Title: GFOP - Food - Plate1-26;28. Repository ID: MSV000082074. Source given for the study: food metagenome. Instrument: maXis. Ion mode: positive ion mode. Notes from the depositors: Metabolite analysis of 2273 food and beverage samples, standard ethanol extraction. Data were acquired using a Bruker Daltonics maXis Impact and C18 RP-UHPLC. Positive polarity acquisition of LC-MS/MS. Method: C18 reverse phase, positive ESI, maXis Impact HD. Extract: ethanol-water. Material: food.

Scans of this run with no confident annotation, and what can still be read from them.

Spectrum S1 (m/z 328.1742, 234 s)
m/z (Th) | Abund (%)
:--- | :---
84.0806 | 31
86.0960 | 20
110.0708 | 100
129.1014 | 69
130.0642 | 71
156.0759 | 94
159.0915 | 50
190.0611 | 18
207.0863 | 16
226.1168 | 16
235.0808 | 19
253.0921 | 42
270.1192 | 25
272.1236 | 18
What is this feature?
Ion formula probably C17H27KN3O+. This ion alone may not settle the call.
Peak formulas, by exact mass: 207.0863 C9H16KN2O+ loss of C8H11N; 190.0611 C9H13KNO+ loss of C8H14N2; 159.0915 C10H11N2+ loss of C7H16KNO; 156.0759 C6H15KNO+ loss of C11H12N2; 130.0642 C9H8N+ loss of C8H19KN2O; 129.1014 C6H13N2O+ loss of C11H14KN; 110.0708 C5H8N3+; 86.0960 C5H12N+; 84.0806 C5H10N+

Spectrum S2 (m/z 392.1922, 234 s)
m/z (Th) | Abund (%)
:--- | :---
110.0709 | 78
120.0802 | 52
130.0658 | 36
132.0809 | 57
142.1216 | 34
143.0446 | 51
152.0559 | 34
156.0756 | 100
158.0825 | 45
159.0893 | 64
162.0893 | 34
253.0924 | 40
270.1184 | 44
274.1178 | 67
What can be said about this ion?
Low-mass fragments fit 120.0802 C8H10N+. Commonly read as 120.0802 (phenylalanine immonium), though other structures fit. No confident formula. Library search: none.

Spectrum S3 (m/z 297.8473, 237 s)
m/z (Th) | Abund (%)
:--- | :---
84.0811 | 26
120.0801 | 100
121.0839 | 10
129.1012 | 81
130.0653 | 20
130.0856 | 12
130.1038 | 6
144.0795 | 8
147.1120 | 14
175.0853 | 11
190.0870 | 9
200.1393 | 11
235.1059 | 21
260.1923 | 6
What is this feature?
Low-mass fragments fit 84.0811 C5H10N+. Commonly read as 84.0811 (lysine or pipecolate immonium), though other structures fit. No confident formula. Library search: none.

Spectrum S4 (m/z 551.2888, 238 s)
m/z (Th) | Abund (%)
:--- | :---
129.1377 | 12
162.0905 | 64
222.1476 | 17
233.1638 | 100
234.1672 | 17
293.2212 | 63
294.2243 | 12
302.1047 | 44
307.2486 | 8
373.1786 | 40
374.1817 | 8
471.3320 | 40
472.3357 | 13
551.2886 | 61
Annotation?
Losses from the precursor: SO3 to 471.3320. Low-mass fragments fit 129.1377 C7H17N2+. No confident formula. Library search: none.

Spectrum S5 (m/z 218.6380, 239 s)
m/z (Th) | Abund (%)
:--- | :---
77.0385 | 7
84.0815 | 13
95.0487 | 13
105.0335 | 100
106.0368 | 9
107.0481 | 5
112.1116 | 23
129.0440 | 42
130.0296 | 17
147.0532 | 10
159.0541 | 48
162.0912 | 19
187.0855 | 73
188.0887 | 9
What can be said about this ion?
No confident formula. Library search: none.

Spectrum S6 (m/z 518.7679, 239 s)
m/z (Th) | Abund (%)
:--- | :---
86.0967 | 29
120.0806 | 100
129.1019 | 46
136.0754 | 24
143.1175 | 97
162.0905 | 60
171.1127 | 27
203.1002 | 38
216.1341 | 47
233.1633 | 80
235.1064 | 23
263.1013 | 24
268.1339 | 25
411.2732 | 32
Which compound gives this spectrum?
Low-mass fragments fit 120.0806 C8H10N+, 86.0967 C5H12N+. Commonly read as 120.0806 (phenylalanine immonium), 86.0967 (leucine or isoleucine immonium), though other structures fit. No confident formula. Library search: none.

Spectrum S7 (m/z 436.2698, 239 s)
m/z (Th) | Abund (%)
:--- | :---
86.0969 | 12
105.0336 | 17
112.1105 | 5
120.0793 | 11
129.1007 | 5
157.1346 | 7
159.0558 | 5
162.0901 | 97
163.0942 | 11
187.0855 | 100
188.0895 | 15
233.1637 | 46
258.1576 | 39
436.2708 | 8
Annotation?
Low-mass fragments fit 112.1105 C7H14N+, 86.0969 C5H12N+. No confident formula. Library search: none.

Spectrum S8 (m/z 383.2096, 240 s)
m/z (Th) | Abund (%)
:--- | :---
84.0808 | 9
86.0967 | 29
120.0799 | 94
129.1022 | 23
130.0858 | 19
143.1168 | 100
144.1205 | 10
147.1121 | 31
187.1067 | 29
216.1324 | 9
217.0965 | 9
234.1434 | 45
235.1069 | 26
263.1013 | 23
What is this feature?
Low-mass fragments fit 129.1022 C6H13N2O+, 120.0799 C8H10N+, 86.0967 C5H12N+, 84.0808 C5H10N+. Commonly read as 120.0799 (phenylalanine immonium), 86.0967 (leucine or isoleucine immonium), though other structures fit. No confident formula. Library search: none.

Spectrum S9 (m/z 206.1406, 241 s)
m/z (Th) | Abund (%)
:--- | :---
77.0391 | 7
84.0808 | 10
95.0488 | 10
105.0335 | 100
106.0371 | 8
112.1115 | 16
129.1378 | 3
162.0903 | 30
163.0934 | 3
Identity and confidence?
Low-mass fragments fit 112.1115 C7H14N+, 84.0808 C5H10N+. No confident formula. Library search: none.

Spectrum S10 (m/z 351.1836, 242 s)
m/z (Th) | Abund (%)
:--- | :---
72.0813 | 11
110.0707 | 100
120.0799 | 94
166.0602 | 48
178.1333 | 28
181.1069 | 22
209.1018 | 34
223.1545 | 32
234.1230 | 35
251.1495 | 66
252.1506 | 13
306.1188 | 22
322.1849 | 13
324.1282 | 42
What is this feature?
Low-mass fragments fit 120.0799 C8H10N+, 72.0813 C4H10N+. Commonly read as 120.0799 (phenylalanine immonium), though other structures fit. No confident formula. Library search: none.

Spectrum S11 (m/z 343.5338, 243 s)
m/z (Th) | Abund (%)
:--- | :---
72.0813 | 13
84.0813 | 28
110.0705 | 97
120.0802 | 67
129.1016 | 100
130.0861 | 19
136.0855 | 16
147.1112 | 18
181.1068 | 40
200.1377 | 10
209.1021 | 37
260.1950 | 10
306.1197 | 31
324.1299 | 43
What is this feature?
Low-mass fragments fit 130.0861 C6H12NO2+, 120.0802 C8H10N+, 84.0813 C5H10N+, 72.0813 C4H10N+. Commonly read as 120.0802 (phenylalanine immonium), 84.0813 (lysine or pipecolate immonium), though other structures fit. No confident formula. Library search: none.

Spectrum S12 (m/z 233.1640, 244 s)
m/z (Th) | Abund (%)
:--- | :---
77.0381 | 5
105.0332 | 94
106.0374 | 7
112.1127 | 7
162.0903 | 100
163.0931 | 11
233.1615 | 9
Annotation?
Tentatively N-(3-pyrrolidin-1-ylpropyl)benzamide, O=C(NCCCN1CCCC1)c1ccccc1 (C14H20N2O, [M+H]+). Class: Benzene and substituted derivatives.
Peak formulas, by exact mass: 233.1615 precursor; 162.0903 C10H12NO+ loss of C4H9N; 105.0332 C7H5O+ loss of C7H16N2; 77.0381 C6H5+ loss of C8H16N2O
Chance of each structure for C14H20N2O [M+H]+: N-(3-pyrrolidin-1-ylpropyl)benzamide, O=C(NCCCN1CCCC1)c1ccccc1, p=0.61; other, p=0.39

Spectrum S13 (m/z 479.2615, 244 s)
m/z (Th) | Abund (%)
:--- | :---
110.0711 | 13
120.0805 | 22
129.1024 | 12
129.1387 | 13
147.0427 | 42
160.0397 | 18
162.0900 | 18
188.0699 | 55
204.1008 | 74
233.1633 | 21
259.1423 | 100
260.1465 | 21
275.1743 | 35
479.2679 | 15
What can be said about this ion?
Low-mass fragments fit 129.1387 C7H17N2+, 129.1024 C6H13N2O+, 120.0805 C8H10N+. Commonly read as 120.0805 (phenylalanine immonium), though other structures fit. No confident formula. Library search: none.

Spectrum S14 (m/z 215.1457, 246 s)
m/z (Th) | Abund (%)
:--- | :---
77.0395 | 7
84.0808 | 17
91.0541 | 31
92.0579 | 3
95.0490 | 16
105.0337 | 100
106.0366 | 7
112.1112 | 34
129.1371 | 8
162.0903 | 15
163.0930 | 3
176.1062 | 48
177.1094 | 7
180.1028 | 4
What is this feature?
No confident formula. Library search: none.

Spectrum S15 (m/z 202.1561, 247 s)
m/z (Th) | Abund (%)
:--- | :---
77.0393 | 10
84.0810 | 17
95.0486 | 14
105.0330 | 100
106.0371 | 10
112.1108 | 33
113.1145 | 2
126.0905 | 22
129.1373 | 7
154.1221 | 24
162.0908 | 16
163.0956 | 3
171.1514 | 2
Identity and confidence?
Low-mass fragments fit 112.1108 C7H14N+, 84.0810 C5H10N+. Commonly read as 84.0810 (lysine or pipecolate immonium), though other structures fit. No confident formula. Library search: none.

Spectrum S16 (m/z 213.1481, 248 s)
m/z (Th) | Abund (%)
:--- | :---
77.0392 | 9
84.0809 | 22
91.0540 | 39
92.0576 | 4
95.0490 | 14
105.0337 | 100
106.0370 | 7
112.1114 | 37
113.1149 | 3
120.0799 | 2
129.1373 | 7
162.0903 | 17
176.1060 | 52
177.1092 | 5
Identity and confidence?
No confident formula. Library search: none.

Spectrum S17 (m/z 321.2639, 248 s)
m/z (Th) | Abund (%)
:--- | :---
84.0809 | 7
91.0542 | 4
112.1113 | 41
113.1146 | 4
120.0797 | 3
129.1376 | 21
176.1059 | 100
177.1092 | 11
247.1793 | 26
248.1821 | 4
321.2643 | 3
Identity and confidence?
Tentatively NCCCNCCCCNCCCNC(=O)Cc1ccccc1 (C18H32N4O, [M+H]+). Class: Benzene and substituted derivatives.
Peak formulas, by exact mass: 321.2643 precursor; 247.1793 C15H23N2O+ loss of C3H10N2; 176.1059 C11H14NO+ loss of C7H19N3; 129.1376 C7H17N2+ loss of C11H16N2O; 112.1113 C7H14N+; 91.0542 C7H7+; 84.0809 C5H10N+
Chance of each structure for C18H32N4O [M+H]+: NCCCNCCCCNCCCNC(=O)Cc1ccccc1, p=0.69; other, p=0.31

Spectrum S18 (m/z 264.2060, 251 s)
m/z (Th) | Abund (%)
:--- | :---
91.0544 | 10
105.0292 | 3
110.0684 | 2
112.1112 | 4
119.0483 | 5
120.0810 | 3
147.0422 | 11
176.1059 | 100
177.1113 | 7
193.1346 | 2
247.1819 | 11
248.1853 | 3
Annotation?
Ion formula probably C15H26N3O+.
Peak formulas, by exact mass: 176.1059 C11H14NO+ loss of C4H12N2; 119.0483 C8H7O+ loss of C7H19N3; 112.1112 C7H14N+ loss of C8H12N2O; 91.0544 C7H7+ loss of C8H19N3O
Chance of each structure for C15H25N3O [M+H]+: NCCCCNCCCNC(=O)Cc1ccccc1 (in silico), p=0.11; Cc1ccccc1C(=O)NCCCNCCCCN (in silico), p=0.03; other, p=0.86

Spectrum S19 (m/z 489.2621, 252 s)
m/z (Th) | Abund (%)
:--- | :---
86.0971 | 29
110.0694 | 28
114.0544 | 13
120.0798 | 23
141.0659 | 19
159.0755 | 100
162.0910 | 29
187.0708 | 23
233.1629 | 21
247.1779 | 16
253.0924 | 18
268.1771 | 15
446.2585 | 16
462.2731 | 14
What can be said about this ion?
Losses from the precursor: HNCO to 446.2585. Low-mass fragments fit 120.0798 C8H10N+, 114.0544 C5H8NO2+, 86.0971 C5H12N+. Commonly read as 120.0798 (phenylalanine immonium), 86.0971 (leucine or isoleucine immonium), though other structures fit. No confident formula. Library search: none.

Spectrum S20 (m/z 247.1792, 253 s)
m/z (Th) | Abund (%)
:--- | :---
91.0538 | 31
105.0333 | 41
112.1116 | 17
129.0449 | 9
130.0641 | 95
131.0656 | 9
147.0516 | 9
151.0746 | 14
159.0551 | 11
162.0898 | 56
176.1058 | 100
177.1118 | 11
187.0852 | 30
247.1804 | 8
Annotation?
Ion formula probably C15H23N2O+. May be an in-source fragment.
Peak formulas, by exact mass: 247.1804 precursor; 176.1058 C11H14NO+ loss of C4H9N; 162.0898 C10H12NO+ loss of C5H11N; 130.0641 C9H8N+ loss of C6H15NO; 129.0449 C8H5N2+ loss of C7H18O; 112.1116 C7H14N+ loss of C8H9NO; 105.0333 C7H5O+ loss of C8H18N2; 91.0538 C7H7+ loss of C8H16N2O

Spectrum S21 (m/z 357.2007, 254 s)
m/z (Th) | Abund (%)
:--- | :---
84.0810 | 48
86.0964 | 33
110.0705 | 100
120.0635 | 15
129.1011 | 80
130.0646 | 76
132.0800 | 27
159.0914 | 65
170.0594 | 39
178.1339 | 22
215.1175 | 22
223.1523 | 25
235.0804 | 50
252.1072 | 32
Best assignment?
Low-mass fragments fit 132.0800 C9H10N+, 130.0646 C9H8N+, 120.0635 C4H10NO3+, 86.0964 C5H12N+, 84.0810 C5H10N+. Commonly read as 130.0646 (indole methylene), 86.0964 (leucine or isoleucine immonium), 84.0810 (lysine or pipecolate immonium), though other structures fit. Ranked ion formulas (unconfirmed): C17H29N2O6+ 0.15. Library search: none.

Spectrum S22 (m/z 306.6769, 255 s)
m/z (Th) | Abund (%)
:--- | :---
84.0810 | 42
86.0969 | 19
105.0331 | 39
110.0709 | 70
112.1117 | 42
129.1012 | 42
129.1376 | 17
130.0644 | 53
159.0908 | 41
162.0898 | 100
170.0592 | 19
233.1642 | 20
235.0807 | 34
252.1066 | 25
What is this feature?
Low-mass fragments fit 86.0969 C5H12N+, 84.0810 C5H10N+. Commonly read as 86.0969 (leucine or isoleucine immonium), 84.0810 (lysine or pipecolate immonium), though other structures fit. No confident formula. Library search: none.

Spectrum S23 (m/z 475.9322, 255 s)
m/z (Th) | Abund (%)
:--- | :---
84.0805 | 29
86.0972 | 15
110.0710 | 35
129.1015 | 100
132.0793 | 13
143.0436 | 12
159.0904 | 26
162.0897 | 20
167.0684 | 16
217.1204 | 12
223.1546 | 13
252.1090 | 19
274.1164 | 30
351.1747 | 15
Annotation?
Low-mass fragments fit 86.0972 C5H12N+, 84.0805 C5H10N+. Commonly read as 86.0972 (leucine or isoleucine immonium), 84.0805 (lysine or pipecolate immonium), though other structures fit. No confident formula. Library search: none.

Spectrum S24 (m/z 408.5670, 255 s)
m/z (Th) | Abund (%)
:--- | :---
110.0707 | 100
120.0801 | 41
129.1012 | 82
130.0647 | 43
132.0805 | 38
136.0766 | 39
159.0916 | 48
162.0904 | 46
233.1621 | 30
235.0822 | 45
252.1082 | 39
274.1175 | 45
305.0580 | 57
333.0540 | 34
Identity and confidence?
Low-mass fragments fit 132.0805 C9H10N+, 130.0647 C9H8N+, 120.0801 C8H10N+. Commonly read as 130.0647 (indole methylene), 120.0801 (phenylalanine immonium), though other structures fit. No confident formula. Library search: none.

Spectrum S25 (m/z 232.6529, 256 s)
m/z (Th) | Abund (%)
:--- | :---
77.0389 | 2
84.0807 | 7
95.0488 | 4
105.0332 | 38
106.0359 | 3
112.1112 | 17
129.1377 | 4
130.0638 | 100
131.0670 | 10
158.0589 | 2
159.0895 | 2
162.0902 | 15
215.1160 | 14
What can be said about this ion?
No confident formula. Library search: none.

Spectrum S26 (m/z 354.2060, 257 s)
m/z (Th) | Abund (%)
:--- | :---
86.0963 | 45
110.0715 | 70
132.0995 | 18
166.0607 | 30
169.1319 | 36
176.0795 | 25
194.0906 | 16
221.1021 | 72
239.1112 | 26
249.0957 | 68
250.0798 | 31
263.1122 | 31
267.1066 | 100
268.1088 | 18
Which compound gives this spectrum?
Low-mass fragments fit 86.0963 C5H12N+. Commonly read as 86.0963 (leucine or isoleucine immonium), though other structures fit. No confident formula. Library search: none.

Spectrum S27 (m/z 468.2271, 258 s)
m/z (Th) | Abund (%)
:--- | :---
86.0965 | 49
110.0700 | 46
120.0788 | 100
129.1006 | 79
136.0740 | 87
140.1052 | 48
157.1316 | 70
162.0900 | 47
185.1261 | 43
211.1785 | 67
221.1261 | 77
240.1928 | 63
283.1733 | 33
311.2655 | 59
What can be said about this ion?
Low-mass fragments fit 86.0965 C5H12N+. Commonly read as 86.0965 (leucine or isoleucine immonium), though other structures fit. No confident formula. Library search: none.

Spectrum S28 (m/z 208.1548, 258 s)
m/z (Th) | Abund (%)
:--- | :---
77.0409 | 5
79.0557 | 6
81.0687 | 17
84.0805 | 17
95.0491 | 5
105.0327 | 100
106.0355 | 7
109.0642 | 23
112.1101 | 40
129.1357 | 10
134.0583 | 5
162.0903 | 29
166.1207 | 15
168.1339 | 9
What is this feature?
Ranked ion formulas (unconfirmed): C9H22NO4+ 0.12. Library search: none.

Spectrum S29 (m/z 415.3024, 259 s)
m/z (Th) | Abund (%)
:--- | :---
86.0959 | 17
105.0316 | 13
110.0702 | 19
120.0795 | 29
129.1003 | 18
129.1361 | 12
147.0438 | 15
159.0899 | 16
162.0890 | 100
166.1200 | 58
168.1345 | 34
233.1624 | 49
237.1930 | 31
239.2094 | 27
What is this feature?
Low-mass fragments fit 129.1361 C7H17N2+, 86.0959 C5H12N+. Commonly read as 86.0959 (leucine or isoleucine immonium), though other structures fit. No confident formula. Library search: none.
